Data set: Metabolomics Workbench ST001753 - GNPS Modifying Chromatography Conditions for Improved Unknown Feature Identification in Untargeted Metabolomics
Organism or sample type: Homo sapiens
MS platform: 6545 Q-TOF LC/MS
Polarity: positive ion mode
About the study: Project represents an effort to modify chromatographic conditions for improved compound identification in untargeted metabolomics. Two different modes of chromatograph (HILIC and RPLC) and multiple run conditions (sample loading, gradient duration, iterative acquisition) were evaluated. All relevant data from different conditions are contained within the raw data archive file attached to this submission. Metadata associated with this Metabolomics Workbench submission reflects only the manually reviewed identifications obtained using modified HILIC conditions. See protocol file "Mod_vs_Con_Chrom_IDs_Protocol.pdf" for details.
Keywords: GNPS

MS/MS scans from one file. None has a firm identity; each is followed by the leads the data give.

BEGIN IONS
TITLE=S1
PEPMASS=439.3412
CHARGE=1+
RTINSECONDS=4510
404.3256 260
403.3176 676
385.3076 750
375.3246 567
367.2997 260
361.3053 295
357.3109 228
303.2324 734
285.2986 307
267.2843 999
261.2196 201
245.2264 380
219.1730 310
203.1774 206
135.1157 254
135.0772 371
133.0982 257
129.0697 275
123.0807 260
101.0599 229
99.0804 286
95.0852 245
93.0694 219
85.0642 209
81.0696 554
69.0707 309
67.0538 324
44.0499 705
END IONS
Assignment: Ion formula probably C26H47O5+. Another ion of the same compound would help confirm this.

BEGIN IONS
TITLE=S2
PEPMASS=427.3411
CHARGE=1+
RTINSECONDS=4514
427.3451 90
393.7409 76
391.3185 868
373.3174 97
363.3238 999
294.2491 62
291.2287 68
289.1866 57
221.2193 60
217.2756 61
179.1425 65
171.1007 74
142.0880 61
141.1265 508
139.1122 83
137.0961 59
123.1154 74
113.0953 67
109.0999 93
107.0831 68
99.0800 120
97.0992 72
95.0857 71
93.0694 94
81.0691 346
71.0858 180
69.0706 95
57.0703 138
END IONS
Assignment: Ion formula probably C25H47O5+. This scan alone may not settle the call.

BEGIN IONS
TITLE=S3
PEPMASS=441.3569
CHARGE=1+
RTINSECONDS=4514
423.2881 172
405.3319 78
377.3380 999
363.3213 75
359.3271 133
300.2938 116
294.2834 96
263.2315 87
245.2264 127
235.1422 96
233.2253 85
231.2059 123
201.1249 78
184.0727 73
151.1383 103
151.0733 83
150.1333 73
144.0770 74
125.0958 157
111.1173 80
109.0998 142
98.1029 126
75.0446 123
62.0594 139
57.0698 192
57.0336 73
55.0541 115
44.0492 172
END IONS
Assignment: Small ions: 144.0770 C5H10N3O2+, 125.0958 C8H13O+, 57.0698 C4H9+, 57.0336 C3H5O+, 55.0541 C4H7+, 44.0492 C2H6N+.

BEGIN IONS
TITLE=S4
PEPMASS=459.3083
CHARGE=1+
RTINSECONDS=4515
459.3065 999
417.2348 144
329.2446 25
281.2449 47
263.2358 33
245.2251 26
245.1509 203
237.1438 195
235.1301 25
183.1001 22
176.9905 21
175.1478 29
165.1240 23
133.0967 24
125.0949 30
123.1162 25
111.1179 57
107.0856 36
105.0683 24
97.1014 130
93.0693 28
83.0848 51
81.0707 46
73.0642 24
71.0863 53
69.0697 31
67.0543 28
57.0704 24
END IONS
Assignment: Small ions: 133.0967 C5H13N2O2+, 123.1162 C9H15+, 107.0856 C8H11+, 97.1014 C7H13+, 93.0693 C7H9+, 73.0642 C4H9O+, 69.0697 C5H9+, 67.0543 C5H7+.

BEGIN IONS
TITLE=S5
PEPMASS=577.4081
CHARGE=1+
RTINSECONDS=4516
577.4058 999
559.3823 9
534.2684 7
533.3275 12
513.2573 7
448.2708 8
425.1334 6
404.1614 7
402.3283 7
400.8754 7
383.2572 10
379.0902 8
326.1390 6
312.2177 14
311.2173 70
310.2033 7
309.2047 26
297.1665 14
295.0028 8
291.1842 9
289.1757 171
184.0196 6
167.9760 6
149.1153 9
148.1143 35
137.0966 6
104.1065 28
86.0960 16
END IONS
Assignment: Small ions: 104.1065 C5H14NO+, 86.0960 C5H12N+. Often a marker: 104.1065 (choline); isomers are possible.

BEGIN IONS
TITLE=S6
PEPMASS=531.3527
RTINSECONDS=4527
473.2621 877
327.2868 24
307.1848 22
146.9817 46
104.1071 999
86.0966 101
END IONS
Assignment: Small ions: 104.1071 C5H14NO+, 86.0966 C5H12N+. Often a marker: 104.1071 (choline); isomers are possible.

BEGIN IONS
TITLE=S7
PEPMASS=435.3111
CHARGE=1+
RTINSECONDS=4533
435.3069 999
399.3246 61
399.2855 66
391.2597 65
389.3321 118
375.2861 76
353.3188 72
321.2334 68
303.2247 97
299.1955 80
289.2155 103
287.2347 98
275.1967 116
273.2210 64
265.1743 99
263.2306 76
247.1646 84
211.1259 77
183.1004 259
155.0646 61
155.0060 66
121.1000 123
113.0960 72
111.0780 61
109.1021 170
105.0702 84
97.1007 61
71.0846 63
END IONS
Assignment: Small ions: 113.0960 C7H13O+, 97.1007 C7H13+.

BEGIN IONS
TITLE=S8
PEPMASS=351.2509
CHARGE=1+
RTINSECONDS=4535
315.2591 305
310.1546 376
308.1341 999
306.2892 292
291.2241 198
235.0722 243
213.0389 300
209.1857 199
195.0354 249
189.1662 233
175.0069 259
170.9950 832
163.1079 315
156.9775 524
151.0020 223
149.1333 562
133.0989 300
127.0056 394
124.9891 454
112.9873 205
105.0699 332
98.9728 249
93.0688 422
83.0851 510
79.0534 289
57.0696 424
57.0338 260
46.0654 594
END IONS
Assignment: Small ions: 163.1079 C6H15N2O3+, 105.0699 C8H9+, 83.0851 C6H11+, 57.0696 C4H9+, 57.0338 C3H5O+, 46.0654 C2H8N+.

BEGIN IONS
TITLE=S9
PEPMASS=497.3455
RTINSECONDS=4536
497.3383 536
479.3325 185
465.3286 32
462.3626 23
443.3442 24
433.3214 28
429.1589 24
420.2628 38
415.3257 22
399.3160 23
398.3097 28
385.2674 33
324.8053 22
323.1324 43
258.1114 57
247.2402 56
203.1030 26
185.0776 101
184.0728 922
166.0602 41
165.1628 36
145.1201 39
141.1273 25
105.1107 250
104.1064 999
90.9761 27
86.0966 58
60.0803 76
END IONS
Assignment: Small ions: 104.1064 C5H14NO+, 86.0966 C5H12N+, 60.0803 C3H10N+. Often a marker: 104.1064 (choline); isomers are possible.

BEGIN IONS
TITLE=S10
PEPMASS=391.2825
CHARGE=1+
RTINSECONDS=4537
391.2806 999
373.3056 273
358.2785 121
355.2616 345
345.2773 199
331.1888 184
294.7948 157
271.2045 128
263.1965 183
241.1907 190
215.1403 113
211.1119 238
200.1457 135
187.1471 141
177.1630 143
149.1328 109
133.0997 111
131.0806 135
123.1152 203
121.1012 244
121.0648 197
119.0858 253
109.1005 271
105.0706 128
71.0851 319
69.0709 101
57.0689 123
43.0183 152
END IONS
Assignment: Mass differences fit 2 H2O to 355.2616, CH2O2 to 345.2773. Small ions: 121.1012 C9H13+, 121.0648 C8H9O+, 119.0858 C9H11+, 71.0851 C5H11+.

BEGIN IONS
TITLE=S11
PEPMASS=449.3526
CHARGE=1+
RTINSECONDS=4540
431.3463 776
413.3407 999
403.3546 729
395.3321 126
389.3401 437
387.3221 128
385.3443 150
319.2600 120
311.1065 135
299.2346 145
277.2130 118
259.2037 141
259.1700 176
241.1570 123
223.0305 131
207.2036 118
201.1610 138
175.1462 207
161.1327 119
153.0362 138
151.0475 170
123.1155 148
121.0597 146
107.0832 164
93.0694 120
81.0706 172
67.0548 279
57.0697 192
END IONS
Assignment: Small ions: 161.1327 C12H17+, 93.0694 C7H9+, 57.0697 C4H9+.

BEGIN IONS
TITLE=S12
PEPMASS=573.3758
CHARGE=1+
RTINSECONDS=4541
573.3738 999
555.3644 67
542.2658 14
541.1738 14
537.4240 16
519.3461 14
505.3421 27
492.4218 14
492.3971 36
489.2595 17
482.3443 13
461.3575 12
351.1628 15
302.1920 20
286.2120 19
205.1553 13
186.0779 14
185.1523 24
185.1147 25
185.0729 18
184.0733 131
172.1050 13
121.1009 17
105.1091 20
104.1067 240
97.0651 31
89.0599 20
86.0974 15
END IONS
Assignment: Mass differences fit H2O to 555.3644. Small ions: 121.1009 C9H13+, 104.1067 C5H14NO+, 97.0651 C6H9O+, 89.0599 C4H9O2+. Often a marker: 104.1067 (choline); isomers are possible.

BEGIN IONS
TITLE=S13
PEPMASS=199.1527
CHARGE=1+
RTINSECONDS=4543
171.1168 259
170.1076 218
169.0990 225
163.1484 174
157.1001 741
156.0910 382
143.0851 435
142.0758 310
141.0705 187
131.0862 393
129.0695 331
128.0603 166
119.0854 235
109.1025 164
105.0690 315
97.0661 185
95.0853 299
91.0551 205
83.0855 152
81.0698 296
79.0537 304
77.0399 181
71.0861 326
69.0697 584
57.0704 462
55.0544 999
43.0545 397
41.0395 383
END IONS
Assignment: Small ions: 95.0853 C7H11+, 83.0855 C6H11+, 81.0698 C6H9+, 69.0697 C5H9+, 55.0544 C4H7+, 43.0545 C3H7+.

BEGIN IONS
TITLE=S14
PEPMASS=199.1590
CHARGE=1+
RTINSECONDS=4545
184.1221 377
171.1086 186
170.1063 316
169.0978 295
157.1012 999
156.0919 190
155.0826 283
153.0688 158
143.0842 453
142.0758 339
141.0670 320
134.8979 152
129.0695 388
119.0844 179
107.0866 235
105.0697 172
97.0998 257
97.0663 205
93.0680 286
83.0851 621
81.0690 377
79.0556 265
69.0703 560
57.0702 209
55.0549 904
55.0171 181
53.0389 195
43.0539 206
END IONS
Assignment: Unassigned.

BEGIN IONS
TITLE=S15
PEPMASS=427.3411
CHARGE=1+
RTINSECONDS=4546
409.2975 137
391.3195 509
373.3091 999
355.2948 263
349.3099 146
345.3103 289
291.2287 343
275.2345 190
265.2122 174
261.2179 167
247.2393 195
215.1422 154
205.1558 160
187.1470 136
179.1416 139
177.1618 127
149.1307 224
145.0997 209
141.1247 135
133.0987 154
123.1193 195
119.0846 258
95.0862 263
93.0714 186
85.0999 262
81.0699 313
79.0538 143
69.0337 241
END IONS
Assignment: Mass differences fit 2 H2O to 391.3195, 3 H2O to 373.3091. Small ions: 81.0699 C6H9+, 79.0538 C6H7+, 69.0337 C4H5O+.

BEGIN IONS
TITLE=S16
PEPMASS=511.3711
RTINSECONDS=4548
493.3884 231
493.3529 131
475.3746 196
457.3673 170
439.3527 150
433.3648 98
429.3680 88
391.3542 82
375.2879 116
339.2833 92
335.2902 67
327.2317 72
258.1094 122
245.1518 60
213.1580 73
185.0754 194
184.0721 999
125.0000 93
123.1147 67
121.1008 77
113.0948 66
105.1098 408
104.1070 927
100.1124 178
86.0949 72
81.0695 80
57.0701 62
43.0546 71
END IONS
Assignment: Small ions: 121.1008 C9H13+, 104.1070 C5H14NO+, 100.1124 C6H14N+, 81.0695 C6H9+, 57.0701 C4H9+, 43.0546 C3H7+. Often a marker: 104.1070 (choline); isomers are possible.

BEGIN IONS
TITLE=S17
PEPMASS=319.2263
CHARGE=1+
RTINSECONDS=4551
319.2221 195
278.2042 436
255.1693 202
254.8265 171
235.1326 594 C14H19O3+ loss of C6H12
199.1079 241
189.1270 304 C13H17O+
185.0581 208
177.1255 999
151.1100 601
145.1007 301 C11H13+
131.0834 479
127.0752 240 C7H11O2+
123.1153 282
121.0655 492 C8H9O+
109.0637 242 C7H9O+
105.0698 356 C8H9+
97.0642 234 C6H9O+
95.0854 591 C7H11+
95.0507 237
93.0698 238 C7H9+
91.0542 273 C7H7+
83.0857 571 C6H11+
81.0695 493 C6H9+
71.0864 519 C5H11+
69.0699 415 C5H9+
67.0543 480 C5H7+
43.0547 555 C3H7+
END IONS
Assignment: Ion formula C20H31O3+; adduct and structure open. Confidence 0.99.

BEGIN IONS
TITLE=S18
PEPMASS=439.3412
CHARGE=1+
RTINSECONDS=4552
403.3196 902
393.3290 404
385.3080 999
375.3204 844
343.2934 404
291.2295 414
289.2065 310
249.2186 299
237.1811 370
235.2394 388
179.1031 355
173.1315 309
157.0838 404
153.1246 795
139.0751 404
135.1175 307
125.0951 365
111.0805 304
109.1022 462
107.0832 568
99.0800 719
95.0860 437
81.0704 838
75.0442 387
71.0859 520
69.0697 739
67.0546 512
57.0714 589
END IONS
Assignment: Ion formula probably C26H47O5+.

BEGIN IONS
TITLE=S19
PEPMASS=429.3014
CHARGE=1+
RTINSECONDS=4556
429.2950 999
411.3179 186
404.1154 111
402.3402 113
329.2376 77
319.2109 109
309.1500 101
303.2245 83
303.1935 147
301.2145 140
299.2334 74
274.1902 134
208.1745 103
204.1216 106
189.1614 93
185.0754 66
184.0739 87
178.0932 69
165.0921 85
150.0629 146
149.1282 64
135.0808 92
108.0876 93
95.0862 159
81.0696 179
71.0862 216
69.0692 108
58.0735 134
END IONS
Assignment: Small ions: 149.1282 C6H17N2O2+, 81.0696 C6H9+.
